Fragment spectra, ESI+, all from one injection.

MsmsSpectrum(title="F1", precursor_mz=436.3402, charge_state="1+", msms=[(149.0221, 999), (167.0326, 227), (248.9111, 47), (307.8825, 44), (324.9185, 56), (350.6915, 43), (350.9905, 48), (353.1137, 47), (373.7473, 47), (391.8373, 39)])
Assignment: C26H46NO4+; most likely C26H42O4 as [M+NH4]+. No structure assigned. A better scan would help confirm this. (p = 0.78). Observed at 15.0 min.
Candidates for C26H42O4 [M+NH4]+, with the chance of each: Dinonyl phthalate, CCCCCCCCCOC(=O)c1ccccc1C(=O)OCCCCCCCCC 0.07 | dinonan-2-yl benzene-1,3-dicarboxylate, CCCCCCCC(C)OC(=O)c1cccc(C(=O)OC(C)CCCCCCC)c1 0.03 | not listed 0.90
Peak formulas, by exact mass: 149.0221: C8H5O3+ | 167.0326: C8H7O4+

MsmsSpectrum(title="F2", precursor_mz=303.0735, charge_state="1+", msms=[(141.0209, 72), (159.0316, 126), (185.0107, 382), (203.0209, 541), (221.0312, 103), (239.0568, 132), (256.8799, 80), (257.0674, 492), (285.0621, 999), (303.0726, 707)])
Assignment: Mass differences fit H2O to 285.0621, CH2O2 to 257.0674, CH2O2 + H2O to 239.0568. Observed at 15.0 min.

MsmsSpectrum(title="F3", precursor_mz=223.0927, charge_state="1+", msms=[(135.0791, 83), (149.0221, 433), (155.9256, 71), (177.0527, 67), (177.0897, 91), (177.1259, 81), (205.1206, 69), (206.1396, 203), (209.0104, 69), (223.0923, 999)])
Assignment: Ion formula probably C10H16NaO4+. Observed at 15.0 min.

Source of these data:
Listed for the study as a whole: Synechococcus, environmental samples
Mass spectrometer: Orbitrap Fusion
Preparation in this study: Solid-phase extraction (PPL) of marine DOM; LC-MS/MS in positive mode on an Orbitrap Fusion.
Material: marine DOM (PPL extract)
Method: positive mode MS2, Orbitrap Fusion
Data set: DOM Interlab-LCMS 2021 - lab20
Accession: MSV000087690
